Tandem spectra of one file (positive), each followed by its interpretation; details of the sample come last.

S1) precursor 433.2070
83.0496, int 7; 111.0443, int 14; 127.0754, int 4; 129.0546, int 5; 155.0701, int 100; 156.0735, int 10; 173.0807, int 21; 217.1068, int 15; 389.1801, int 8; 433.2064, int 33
[M+H]+ of C20H32O10; best candidate, uncertain: 1,4,7,14,17,20-hexaoxacyclohexacosane-8,13,21,26-tetrone, O=C1CCCCC(=O)OCCOCCOC(=O)CCCCC(=O)OCCOCCO1. Likely class: Carboxylic acids and derivatives. Confidence 0.67. tR 19 s.
Peak formulas, by exact mass: 83.0496 = C5H7O+; 111.0443 = C6H7O2+; 127.0754 = C7H11O2+; 129.0546 = C6H9O3+; 389.1801 = C18H29O9+ (loss of C2H4O); 433.2064 = C20H33O10+ (precursor)
Ranked candidates for C20H32O10 [M+H]+: 1,4,7,14,17,20-hexaoxacyclohexacosane-8,13,21,26-tetrone, O=C1CCCCC(=O)OCCOCCOC(=O)CCCCC(=O)OCCOCCO1 0.67; not listed 0.33

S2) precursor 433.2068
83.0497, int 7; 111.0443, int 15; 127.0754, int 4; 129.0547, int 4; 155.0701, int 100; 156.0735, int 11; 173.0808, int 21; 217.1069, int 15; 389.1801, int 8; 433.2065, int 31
[M+H]+ of C20H32O10; best candidate, uncertain: 1,4,7,14,17,20-hexaoxacyclohexacosane-8,13,21,26-tetrone, O=C1CCCCC(=O)OCCOCCOC(=O)CCCCC(=O)OCCOCCO1. Likely class: Carboxylic acids and derivatives. Confidence 0.67. tR 31 s.
Peak formulas, by exact mass: 83.0497 = C5H7O+; 111.0443 = C6H7O2+; 127.0754 = C7H11O2+; 129.0547 = C6H9O3+; 389.1801 = C18H29O9+ (loss of C2H4O); 433.2065 = C20H33O10+ (precursor)
Ranked candidates for C20H32O10 [M+H]+: 1,4,7,14,17,20-hexaoxacyclohexacosane-8,13,21,26-tetrone, O=C1CCCCC(=O)OCCOCCOC(=O)CCCCC(=O)OCCOCCO1 0.67; not listed 0.33

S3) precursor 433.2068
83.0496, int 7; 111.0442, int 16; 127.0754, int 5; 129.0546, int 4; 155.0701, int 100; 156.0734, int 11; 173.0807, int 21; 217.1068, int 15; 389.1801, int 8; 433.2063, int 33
[M+H]+ of C20H32O10; best candidate, uncertain: 1,4,7,14,17,20-hexaoxacyclohexacosane-8,13,21,26-tetrone, O=C1CCCCC(=O)OCCOCCOC(=O)CCCCC(=O)OCCOCCO1. Likely class: Carboxylic acids and derivatives. Confidence 0.67. tR 37 s.
Peak formulas, by exact mass: 83.0496 = C5H7O+; 111.0442 = C6H7O2+; 127.0754 = C7H11O2+; 129.0546 = C6H9O3+; 389.1801 = C18H29O9+ (loss of C2H4O); 433.2063 = C20H33O10+ (precursor)
Ranked candidates for C20H32O10 [M+H]+: 1,4,7,14,17,20-hexaoxacyclohexacosane-8,13,21,26-tetrone, O=C1CCCCC(=O)OCCOCCOC(=O)CCCCC(=O)OCCOCCO1 0.67; not listed 0.33

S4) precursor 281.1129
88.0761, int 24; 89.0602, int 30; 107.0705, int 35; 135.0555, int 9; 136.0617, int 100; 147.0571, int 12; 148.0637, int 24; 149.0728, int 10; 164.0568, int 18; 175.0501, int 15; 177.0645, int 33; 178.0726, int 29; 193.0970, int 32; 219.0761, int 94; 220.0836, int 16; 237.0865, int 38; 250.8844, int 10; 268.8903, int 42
Ion formula probably C13H17N2O5+. Confidence 0.65. tR 33 s.
Peak formulas, by exact mass: 88.0761 = C4H10NO+ (loss of C9H7NO4); 89.0602 = C4H9O2+ (loss of C9H8N2O3); 107.0705 = C4H11O3+ (loss of C9H6N2O2); 135.0555 = C7H7N2O+ (loss of C6H10O4); 136.0617 = C4H10NO4+ (loss of C9H7NO); 147.0571 = C8H7N2O+ (loss of C5H10O4); 149.0728 = C8H9N2O+ (loss of C5H8O4); 164.0568 = C5H10NO5+ (loss of C8H7N); 175.0501 = C9H7N2O2+ (loss of C4H10O3); 177.0645 = C9H9N2O2+ (loss of C4H8O3); 178.0726 = C6H12NO5+ (loss of C7H5N); 193.0970 = C10H13N2O2+ (loss of C3H4O3); 219.0761 = C11H11N2O3+ (loss of C2H6O2); 237.0865 = C11H13N2O4+ (loss of C2H4O)

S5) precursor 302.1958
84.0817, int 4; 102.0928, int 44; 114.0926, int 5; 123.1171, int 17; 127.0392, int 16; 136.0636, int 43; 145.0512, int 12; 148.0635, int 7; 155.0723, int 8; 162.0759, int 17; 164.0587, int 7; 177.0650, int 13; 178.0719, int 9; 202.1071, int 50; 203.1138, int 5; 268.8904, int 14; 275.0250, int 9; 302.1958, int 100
Likely formula C15H27NO5 ([M+H]+, ion C15H28NO5+). Confidence 0.79. tR 34 s.
Peak formulas, by exact mass: 84.0817 = C5H10N+; 102.0928 = C5H12NO+; 114.0926 = C6H12NO+ (loss of C9H16O4); 123.1171 = C9H15+ (loss of C6H13NO5); 127.0392 = C6H7O3+ (loss of C9H21NO2); 145.0512 = C6H9O4+ (loss of C9H19NO); 162.0759 = C6H12NO4+ (loss of C9H16O); 178.0719 = C6H12NO5+ (loss of C9H16); 202.1071 = C9H16NO4+ (loss of C6H12O); 302.1958 = C15H28NO5+ (precursor)
Ranked candidates for C15H27NO5 [M+H]+: CC1(C)CC(O)CC(C)(C)N1CCOC(=O)CCC(=O)O 0.52; not listed 0.48

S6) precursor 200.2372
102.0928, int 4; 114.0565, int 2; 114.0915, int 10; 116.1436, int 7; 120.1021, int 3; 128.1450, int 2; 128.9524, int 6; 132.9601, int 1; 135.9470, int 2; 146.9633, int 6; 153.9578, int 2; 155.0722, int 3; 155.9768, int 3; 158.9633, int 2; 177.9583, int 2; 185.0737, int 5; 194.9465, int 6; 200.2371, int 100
Ion formula probably C13H30N+. tR 36 s.

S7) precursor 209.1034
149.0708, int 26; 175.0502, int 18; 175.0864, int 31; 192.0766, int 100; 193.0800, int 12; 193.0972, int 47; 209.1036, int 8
Likely formula C9H12N4O2 ([M+H]+, ion C9H13N4O2+). Confidence 0.72. tR 29 s.
Peak formulas, by exact mass: 149.0708 = C8H9N2O+ (loss of CH4N2O); 192.0766 = C9H10N3O2+ (loss of NH3); 209.1036 = C9H13N4O2+ (precursor)
Ranked candidates for C9H12N4O2 [M+H]+: [3-(carbamoylamino)-4-methylphenyl]urea, Cc1ccc(NC(N)=O)cc1NC(N)=O 0.41; [3-(carbamoylamino)-2-methylphenyl]urea, Cc1c(NC(N)=O)cccc1NC(N)=O 0.03; not listed 0.56

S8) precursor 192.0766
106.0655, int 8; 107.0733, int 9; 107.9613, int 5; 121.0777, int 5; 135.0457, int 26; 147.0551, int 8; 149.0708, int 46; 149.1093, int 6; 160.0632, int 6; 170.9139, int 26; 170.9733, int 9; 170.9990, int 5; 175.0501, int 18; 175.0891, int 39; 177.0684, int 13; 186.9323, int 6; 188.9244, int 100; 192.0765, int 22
Ion formula probably C9H10N3O2+. Much of the strong signal is not assigned to this ion. tR 33 s.

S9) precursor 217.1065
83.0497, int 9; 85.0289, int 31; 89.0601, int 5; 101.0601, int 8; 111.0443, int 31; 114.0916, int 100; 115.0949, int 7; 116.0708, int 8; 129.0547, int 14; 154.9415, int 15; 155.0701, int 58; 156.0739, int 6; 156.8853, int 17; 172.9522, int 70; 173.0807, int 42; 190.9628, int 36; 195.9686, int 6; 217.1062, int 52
[M+Na]+ of C9H14N4O; best candidate, uncertain: Azimexon, CC(C)(N1CC1C#N)N1CC1C(N)=O. This scan alone may not settle the call. Confidence 0.57. tR 22 s.
Peak formulas, by exact mass: 83.0497 = C5H7O+ (loss of C4H7N4Na); 114.0916 = C6H12NO+ (loss of C3H2N3Na)
Ranked candidates for C9H14N4O [M+Na]+: Azimexon, CC(C)(N1CC1C#N)N1CC1C(N)=O 0.57; not listed 0.43

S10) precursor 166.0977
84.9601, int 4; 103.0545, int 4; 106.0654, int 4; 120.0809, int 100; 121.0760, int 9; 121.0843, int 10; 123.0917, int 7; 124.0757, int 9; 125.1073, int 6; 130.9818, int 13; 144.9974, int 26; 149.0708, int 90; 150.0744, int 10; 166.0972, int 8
Likely formula C8H11N3O ([M+H]+, ion C8H12N3O+). tR 30 s.

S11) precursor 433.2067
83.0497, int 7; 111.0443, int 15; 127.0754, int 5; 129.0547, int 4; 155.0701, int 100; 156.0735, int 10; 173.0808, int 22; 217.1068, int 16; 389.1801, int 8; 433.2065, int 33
[M+H]+ of C20H32O10; best candidate, uncertain: 1,4,7,14,17,20-hexaoxacyclohexacosane-8,13,21,26-tetrone, O=C1CCCCC(=O)OCCOCCOC(=O)CCCCC(=O)OCCOCCO1. Likely class: Carboxylic acids and derivatives. Confidence 0.67. tR 25 s.
Peak formulas, by exact mass: 83.0497 = C5H7O+; 111.0443 = C6H7O2+; 127.0754 = C7H11O2+; 129.0547 = C6H9O3+; 389.1801 = C18H29O9+ (loss of C2H4O); 433.2065 = C20H33O10+ (precursor)
Ranked candidates for C20H32O10 [M+H]+: 1,4,7,14,17,20-hexaoxacyclohexacosane-8,13,21,26-tetrone, O=C1CCCCC(=O)OCCOCCOC(=O)CCCCC(=O)OCCOCCO1 0.67; not listed 0.33

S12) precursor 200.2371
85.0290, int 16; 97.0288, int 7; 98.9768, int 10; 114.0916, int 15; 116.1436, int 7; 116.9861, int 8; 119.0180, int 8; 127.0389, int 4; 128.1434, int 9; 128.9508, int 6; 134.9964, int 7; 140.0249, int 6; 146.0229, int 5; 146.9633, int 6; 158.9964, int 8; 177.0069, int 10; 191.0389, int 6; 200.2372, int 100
Ion formula probably C13H30N+. tR 17 s.

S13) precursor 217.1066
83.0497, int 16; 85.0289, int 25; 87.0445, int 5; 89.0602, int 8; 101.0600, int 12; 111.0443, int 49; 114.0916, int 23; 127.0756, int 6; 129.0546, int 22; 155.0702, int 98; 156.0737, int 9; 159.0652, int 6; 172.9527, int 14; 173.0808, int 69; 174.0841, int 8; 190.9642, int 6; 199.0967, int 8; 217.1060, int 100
Ion formula probably C10H17O5+. Possibly formed in the source. Confidence 0.89. tR 27 s.
Peak formulas, by exact mass: 83.0497 = C5H7O+ (loss of C5H10O4); 85.0289 = C4H5O2+ (loss of C6H12O3); 87.0445 = C4H7O2+ (loss of C6H10O3); 89.0602 = C4H9O2+ (loss of C6H8O3); 101.0600 = C5H9O2+ (loss of C5H8O3); 111.0443 = C6H7O2+ (loss of C4H10O3); 127.0756 = C7H11O2+ (loss of C3H6O3); 129.0546 = C6H9O3+ (loss of C4H8O2); 159.0652 = C7H11O4+ (loss of C3H6O); 199.0967 = C10H15O4+ (loss of H2O)

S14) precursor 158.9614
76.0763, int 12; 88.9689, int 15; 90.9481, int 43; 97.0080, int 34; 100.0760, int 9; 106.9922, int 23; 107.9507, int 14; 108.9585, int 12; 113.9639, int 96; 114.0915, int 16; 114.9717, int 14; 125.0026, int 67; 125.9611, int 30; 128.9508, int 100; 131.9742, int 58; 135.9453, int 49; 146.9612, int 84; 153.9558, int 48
Reads as inorganic or metal-containing ion. Confidence 0.80. tR 32 s.

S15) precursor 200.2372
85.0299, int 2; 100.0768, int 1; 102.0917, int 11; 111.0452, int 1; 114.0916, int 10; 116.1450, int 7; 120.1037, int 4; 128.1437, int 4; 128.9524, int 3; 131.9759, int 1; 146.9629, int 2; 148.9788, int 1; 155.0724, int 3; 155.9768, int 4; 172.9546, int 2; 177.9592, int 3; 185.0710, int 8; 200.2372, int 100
Ion formula probably C13H30N+. tR 30 s.

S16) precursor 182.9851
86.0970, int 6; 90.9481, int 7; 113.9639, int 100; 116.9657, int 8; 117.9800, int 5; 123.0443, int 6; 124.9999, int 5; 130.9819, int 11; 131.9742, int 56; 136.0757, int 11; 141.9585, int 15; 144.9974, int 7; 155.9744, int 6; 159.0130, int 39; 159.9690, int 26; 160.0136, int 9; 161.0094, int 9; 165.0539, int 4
Reads as inorganic or metal-containing ion. Confidence 0.80. tR 30 s.

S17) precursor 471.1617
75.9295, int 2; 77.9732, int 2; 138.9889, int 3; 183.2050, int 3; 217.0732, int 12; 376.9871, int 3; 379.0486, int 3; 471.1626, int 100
[M+K]+ of C20H32O10; best candidate, uncertain: 1,4,7,14,17,20-hexaoxacyclohexacosane-8,13,21,26-tetrone, O=C1CCCCC(=O)OCCOCCOC(=O)CCCCC(=O)OCCOCCO1. Likely class: Carboxylic acids and derivatives. Another ion of the same compound would help confirm this. Confidence 0.57. tR 35 s.
Peak formulas, by exact mass: 138.9889 = C2H3O7+; 217.0732 = C9H13O6+; 471.1626 = C20H32KO10+ (precursor)

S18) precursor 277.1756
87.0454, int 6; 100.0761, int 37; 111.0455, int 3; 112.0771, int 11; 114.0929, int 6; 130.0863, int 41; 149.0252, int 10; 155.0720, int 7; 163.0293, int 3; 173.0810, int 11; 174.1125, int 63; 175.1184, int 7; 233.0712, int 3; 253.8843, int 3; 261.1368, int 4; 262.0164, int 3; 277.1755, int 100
Likely formula C12H24N2O5 ([M+H]+, ion C12H25N2O5+). Likely class: Oxazinanes. This scan alone may not settle the call. Confidence 0.83. tR 31 s.
Peak formulas, by exact mass: 87.0454 = C4H7O2+ (loss of C8H18N2O3); 100.0761 = C5H10NO+ (loss of C7H15NO4); 111.0455 = C6H7O2+ (loss of C6H18N2O3); 112.0771 = C6H10NO+ (loss of C6H15NO4); 114.0929 = C6H12NO+ (loss of C6H13NO4); 130.0863 = C6H12NO2+ (loss of C6H13NO3); 149.0252 = C8H5O3+ (loss of C4H20N2O2); 174.1125 = C8H16NO3+ (loss of C4H9NO2); 277.1755 = C12H25N2O5+ (precursor)
Ranked candidates for C12H24N2O5 [M+H]+: [O-][N+]1(CCOCC[N+]2([O-])CCOCC2)CCOCC1 (in silico) 0.12; 4-[2-(2-morpholin-4-yloxyethoxy)ethoxy]morpholine, C(CON1CCOCC1)OCCON1CCOCC1 0.03; not listed 0.85

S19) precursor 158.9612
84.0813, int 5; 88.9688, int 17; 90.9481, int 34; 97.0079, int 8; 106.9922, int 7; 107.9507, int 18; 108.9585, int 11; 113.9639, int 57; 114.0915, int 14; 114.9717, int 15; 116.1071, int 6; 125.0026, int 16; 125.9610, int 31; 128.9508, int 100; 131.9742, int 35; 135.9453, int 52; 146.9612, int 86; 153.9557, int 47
Reads as inorganic or metal-containing ion. Confidence 0.80. tR 17 s.

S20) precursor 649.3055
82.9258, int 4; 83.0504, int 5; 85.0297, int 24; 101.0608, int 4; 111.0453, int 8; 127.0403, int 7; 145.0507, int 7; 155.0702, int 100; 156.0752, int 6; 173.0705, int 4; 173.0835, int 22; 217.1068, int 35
Ion formula probably C30H49O15+. Confidence 0.55. tR 16 s.
Peak formulas, by exact mass: 83.0504 = C5H7O+; 85.0297 = C4H5O2+; 101.0608 = C5H9O2+; 111.0453 = C6H7O2+; 127.0403 = C6H7O3+; 145.0507 = C6H9O4+

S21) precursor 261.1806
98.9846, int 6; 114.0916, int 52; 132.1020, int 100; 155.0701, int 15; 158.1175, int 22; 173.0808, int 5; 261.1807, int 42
Ion formula probably C12H25N2O4+. Confidence 0.85. tR 27 s.
Peak formulas, by exact mass: 114.0916 = C6H12NO+ (loss of C6H13NO3); 132.1020 = C6H14NO2+ (loss of C6H11NO2); 158.1175 = C8H16NO2+ (loss of C4H9NO2); 261.1807 = C12H25N2O4+ (precursor)

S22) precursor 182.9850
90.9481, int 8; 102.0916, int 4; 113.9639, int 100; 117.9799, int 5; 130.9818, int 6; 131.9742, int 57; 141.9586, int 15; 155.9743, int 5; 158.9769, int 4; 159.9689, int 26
Reads as inorganic or metal-containing ion. Confidence 0.80. tR 36 s.

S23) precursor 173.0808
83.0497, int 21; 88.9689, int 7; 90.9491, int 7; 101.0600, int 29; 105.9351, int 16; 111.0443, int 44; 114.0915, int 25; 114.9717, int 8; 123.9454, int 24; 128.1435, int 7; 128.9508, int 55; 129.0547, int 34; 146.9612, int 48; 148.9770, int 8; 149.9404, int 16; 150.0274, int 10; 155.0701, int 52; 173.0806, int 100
Ion formula probably C8H13O4+. Possibly formed in the source. tR 36 s.

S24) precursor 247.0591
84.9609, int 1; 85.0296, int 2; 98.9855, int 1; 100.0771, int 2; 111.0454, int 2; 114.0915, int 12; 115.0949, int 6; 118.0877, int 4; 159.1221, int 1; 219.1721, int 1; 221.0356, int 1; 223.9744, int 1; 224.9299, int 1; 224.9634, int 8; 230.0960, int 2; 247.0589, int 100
Ion formula probably C9H12KN4O2+. Another ion of the same compound would help confirm this. tR 29 s.

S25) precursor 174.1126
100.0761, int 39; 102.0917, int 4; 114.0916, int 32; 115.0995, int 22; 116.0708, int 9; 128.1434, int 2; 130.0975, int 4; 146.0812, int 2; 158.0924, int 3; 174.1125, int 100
Likely formula C8H15NO3 ([M+H]+, ion C8H16NO3+). Confidence 0.73. tR 18 s.
Peak formulas, by exact mass: 100.0761 = C5H10NO+ (loss of C3H6O2); 102.0917 = C5H12NO+ (loss of C3H4O2); 114.0916 = C6H12NO+ (loss of C2H4O2); 116.0708 = C5H10NO2+ (loss of C3H6O); 146.0812 = C6H12NO3+ (loss of C2H4); 174.1125 = C8H16NO3+ (precursor)
Ranked candidates for C8H15NO3 [M+H]+: CC(=O)CC(C)NC(C)C(=O)O 0.13; not listed 0.87

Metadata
Species: Homo sapiens
Acquired on: Q Exactive
Preparation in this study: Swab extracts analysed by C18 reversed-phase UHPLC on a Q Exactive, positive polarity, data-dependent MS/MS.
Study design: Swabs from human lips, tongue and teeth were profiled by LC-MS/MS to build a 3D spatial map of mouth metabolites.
Material: mouth swab
Method: C18 RP-UHPLC, Q Exactive, positive mode
Dataset: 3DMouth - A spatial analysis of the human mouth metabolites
Keywords: Human, Swab, Mouth, Teeth
Accession: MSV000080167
